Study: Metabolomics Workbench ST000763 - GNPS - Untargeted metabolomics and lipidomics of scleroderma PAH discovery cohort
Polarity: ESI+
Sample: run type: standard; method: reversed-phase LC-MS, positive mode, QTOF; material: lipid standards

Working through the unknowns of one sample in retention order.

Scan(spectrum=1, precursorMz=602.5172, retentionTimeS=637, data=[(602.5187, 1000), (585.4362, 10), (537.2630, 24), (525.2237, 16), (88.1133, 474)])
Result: Ranked ion formulas (unconfirmed): C38H68NO4+, score 0.08. By mass alone: 88.1133 C5H14N+.

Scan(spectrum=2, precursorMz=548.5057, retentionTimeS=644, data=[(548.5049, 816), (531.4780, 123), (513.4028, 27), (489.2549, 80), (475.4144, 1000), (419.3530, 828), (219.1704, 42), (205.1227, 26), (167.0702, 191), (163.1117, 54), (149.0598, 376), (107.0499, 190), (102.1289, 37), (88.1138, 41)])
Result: [M+NH4]+ of C35H62O3; probably Irganox 1076, CCCCCCCCCCCCCCCCCCOC(=O)CCc1cc(C(C)(C)C)c(O)c(C(C)(C)C)c1 or a near isomer. Class: Fatty Acyls.
Peak formulas, by exact mass: 107.0499 = C7H7O+; 149.0598 = C9H9O2+; 163.1117 = C11H15O+; 167.0702 = C9H11O3+; 419.3530 = C27H47O3+; 475.4144 = C31H55O3+ (C4H11N lost); 531.4780 = C35H63O3+ (NH3 lost); 548.5049 = precursor
Possible structures for C35H62O3 [M+NH4]+ (probability): Irganox 1076, CCCCCCCCCCCCCCCCCCOC(=O)CCc1cc(C(C)(C)C)c(O)c(C(C)(C)C)c1 41%; other 59%

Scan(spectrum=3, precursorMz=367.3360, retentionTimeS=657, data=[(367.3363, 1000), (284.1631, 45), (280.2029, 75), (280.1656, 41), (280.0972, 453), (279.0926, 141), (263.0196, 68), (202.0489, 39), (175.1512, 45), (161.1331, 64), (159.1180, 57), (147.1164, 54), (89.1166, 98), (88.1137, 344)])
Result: Ion formula probably C27H43+. A better scan would help confirm this.

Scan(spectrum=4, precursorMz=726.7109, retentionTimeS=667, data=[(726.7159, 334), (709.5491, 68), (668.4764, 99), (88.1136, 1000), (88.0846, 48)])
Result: Ion formula probably C49H92NO2+.

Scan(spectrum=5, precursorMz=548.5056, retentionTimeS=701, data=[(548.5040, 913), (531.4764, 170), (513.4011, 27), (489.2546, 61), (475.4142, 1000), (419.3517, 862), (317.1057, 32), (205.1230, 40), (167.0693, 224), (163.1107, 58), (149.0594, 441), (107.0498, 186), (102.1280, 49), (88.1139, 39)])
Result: [M+NH4]+ of C35H62O3; probably Irganox 1076, CCCCCCCCCCCCCCCCCCOC(=O)CCc1cc(C(C)(C)C)c(O)c(C(C)(C)C)c1 or a near isomer. Class: Fatty Acyls.
Peak formulas, by exact mass: 107.0498 = C7H7O+; 149.0594 = C9H9O2+; 163.1107 = C11H15O+; 167.0693 = C9H11O3+; 419.3517 = C27H47O3+; 475.4142 = C31H55O3+ (C4H11N lost); 531.4764 = C35H63O3+ (NH3 lost); 548.5040 = precursor
Possible structures for C35H62O3 [M+NH4]+ (probability): Irganox 1076, CCCCCCCCCCCCCCCCCCOC(=O)CCc1cc(C(C)(C)C)c(O)c(C(C)(C)C)c1 41%; other 59%

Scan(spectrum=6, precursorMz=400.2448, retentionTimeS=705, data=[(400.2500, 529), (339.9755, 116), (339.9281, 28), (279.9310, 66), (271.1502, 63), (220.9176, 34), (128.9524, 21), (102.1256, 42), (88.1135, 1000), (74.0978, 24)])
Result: Ranked ion formulas (unconfirmed): C24H34NO4+, score 0.12. By mass alone: 88.1135 C5H14N+.

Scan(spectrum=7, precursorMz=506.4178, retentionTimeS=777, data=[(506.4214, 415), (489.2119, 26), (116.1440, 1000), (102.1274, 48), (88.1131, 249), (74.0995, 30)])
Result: Ranked ion formulas (unconfirmed): C31H56NO4+, score 0.66. Assuming C31H56NO4+: peaks explained: 116.1440 C7H18N+, 102.1274 C6H16N+, 88.1131 C5H14N+.

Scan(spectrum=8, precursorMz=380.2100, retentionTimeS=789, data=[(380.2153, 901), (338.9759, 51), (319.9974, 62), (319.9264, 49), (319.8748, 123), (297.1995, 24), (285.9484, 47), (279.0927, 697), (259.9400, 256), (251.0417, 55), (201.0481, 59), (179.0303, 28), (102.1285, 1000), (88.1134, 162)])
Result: By mass alone: 102.1285 C6H16N+, 88.1134 C5H14N+.

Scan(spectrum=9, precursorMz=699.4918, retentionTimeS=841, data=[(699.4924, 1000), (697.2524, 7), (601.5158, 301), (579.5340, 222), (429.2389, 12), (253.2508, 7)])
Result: Ion C37H73NaO8P+, likely [M+Na]+ of C37H73O8P; structure open. Class: Glycerophospholipids.
Peak formulas, by exact mass: 429.2389 = C20H39NaO6P+; 579.5340 = C35H72NaO4+; 601.5158 = C37H70NaO4+ (H3PO4 lost); 699.4924 = precursor

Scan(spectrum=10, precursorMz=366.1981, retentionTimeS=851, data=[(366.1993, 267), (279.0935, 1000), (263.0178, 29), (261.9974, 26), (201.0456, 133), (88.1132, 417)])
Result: Ranked ion formulas (unconfirmed): C22H28N3S+, score 0.52. Top candidate: [M+H]+ of C22H27N3S. Assuming C22H28N3S+: assigned ions: 279.0935 C17H15N2S+, 88.1132 C5H14N+.

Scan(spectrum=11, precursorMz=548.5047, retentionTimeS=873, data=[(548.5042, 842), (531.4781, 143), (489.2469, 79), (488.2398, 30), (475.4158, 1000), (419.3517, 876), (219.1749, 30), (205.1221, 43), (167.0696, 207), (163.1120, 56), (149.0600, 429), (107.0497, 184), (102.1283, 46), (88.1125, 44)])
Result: [M+NH4]+ of C35H62O3; probably Irganox 1076, CCCCCCCCCCCCCCCCCCOC(=O)CCc1cc(C(C)(C)C)c(O)c(C(C)(C)C)c1 or a near isomer. Class: Fatty Acyls.
Peak formulas, by exact mass: 107.0497 = C7H7O+; 149.0600 = C9H9O2+; 163.1120 = C11H15O+; 167.0696 = C9H11O3+; 205.1221 = C13H17O2+; 419.3517 = C27H47O3+; 475.4158 = C31H55O3+ (C4H11N lost); 531.4781 = C35H63O3+ (NH3 lost); 548.5042 = precursor
Possible structures for C35H62O3 [M+NH4]+ (probability): Irganox 1076, CCCCCCCCCCCCCCCCCCOC(=O)CCc1cc(C(C)(C)C)c(O)c(C(C)(C)C)c1 46%; other 54%

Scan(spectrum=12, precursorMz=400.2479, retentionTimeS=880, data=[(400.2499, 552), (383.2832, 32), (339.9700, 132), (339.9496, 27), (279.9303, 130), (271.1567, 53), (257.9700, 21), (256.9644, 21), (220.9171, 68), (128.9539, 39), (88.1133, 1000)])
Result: Ranked ion formulas (unconfirmed): C24H34NO4+, score 0.33. By mass alone: 88.1133 C5H14N+.

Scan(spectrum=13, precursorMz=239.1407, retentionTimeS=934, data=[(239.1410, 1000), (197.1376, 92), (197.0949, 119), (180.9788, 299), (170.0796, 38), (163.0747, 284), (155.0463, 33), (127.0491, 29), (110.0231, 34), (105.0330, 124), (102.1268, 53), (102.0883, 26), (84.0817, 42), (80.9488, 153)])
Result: Ion formula probably C12H19N2O3+. This spectrum alone may not be enough to confirm it.

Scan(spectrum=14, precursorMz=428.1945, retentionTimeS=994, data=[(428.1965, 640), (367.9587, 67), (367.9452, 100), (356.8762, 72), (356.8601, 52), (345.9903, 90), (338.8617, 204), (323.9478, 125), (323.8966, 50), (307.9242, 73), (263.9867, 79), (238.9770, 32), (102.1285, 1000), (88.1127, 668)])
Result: By mass alone: 102.1285 C6H16N+, 88.1127 C5H14N+.

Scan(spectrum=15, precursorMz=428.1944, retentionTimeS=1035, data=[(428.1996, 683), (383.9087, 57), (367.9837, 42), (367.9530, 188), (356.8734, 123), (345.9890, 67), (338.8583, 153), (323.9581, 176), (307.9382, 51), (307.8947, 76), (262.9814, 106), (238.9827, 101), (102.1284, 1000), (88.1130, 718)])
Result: By mass alone: 102.1284 C6H16N+, 88.1130 C5H14N+.

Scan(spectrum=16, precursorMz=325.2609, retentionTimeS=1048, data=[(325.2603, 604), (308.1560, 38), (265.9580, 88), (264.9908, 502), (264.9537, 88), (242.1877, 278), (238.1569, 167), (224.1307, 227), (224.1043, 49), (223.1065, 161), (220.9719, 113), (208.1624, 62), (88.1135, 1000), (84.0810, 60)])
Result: By mass alone: 88.1135 C5H14N+, 84.0810 C5H10N+.

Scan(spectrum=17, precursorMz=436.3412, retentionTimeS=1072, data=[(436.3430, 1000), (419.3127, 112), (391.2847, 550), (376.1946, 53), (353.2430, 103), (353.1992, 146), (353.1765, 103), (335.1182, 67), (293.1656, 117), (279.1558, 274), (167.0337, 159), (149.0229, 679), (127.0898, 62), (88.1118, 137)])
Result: Ion formula probably C26H46NO4+. Class: Benzene and substituted derivatives. A better scan would help confirm this.
Peak formulas, by exact mass: 149.0229 = C8H5O3+; 167.0337 = C8H7O4+; 391.2847 = C24H39O4+ (C2H7N lost); 419.3127 = C26H43O4+ (NH3 lost); 436.3430 = precursor

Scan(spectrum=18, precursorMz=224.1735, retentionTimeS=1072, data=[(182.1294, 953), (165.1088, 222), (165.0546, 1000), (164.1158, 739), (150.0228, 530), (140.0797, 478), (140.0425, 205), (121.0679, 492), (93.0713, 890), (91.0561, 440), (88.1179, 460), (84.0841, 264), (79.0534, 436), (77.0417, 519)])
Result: Unassigned.

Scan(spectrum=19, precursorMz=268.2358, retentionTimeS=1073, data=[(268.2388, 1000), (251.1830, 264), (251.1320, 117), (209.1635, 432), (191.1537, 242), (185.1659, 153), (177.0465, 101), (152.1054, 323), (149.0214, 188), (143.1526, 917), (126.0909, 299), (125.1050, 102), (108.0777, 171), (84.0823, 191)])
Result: Neutral losses: C3H9N to 209.1635.

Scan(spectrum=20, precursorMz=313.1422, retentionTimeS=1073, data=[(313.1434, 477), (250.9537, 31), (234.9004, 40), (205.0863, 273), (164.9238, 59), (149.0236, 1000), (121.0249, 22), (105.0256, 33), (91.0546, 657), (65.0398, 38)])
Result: [M+H]+ of C19H20O4; probably Benzyl butyl phthalate, CCCCOC(=O)c1ccccc1C(=O)OCc1ccccc1 or a near isomer. Class: Benzene and substituted derivatives.
Peak formulas, by exact mass: 91.0546 = C7H7+; 149.0236 = C8H5O3+; 205.0863 = C12H13O3+; 313.1434 = precursor
Possible structures for C19H20O4 [M+H]+ (probability): Benzyl butyl phthalate, CCCCOC(=O)c1ccccc1C(=O)OCc1ccccc1 45%; other 55%

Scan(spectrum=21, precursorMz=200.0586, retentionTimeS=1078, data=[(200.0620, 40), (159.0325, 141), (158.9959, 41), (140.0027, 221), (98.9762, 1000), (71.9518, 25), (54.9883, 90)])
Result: Reads as calcium adduct ion (CaC7H14NO3+).

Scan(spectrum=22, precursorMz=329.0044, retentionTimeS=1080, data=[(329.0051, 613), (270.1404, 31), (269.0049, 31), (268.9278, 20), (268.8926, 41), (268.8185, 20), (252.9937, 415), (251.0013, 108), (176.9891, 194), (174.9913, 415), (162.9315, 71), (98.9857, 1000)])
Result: Ion C10H14KN2O4S2+, likely [M+K]+ of C10H14N2O4S2; structure open. Class: Benzene and substituted derivatives. A better scan would help confirm this.
Peak formulas, by exact mass: 98.9857 = C2H4KO2+; 174.9913 = C6H4KN2O2+; 176.9891 = C6H6KN2S+; 252.9937 = C9H10KO4S+ (CH4N2S lost); 329.0051 = precursor

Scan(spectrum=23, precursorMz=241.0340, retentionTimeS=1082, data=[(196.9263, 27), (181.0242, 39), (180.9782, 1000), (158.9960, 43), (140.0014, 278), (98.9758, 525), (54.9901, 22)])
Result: Likely metal adduct ion.

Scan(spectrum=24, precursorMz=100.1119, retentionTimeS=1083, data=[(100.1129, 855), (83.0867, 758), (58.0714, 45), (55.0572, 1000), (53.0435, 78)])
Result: The ion is C6H14N+.

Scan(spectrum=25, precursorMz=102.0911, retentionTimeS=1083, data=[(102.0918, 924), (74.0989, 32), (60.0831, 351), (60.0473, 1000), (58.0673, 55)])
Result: Ion formula probably C5H12NO+.

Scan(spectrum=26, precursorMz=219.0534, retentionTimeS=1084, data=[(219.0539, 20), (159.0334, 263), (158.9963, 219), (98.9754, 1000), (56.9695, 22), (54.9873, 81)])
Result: Likely metal adduct ion.

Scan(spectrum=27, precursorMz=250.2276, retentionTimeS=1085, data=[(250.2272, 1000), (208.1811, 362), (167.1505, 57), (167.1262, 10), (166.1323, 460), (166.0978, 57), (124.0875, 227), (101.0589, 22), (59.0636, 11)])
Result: Ion formula probably C15H28N3+. A better scan would help confirm this.
Peak formulas, by exact mass: 124.0875 = C6H10N3+; 208.1811 = C12H22N3+ (C3H6 lost); 250.2272 = precursor

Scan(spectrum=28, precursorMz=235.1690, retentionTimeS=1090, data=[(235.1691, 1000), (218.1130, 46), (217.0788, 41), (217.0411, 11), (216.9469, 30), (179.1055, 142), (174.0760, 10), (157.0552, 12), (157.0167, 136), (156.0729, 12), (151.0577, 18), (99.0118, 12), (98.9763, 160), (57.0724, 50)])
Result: Ion formula probably C15H23O2+.

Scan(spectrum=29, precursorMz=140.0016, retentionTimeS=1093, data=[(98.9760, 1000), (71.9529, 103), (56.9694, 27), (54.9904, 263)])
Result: Likely inorganic or metal-containing ion.
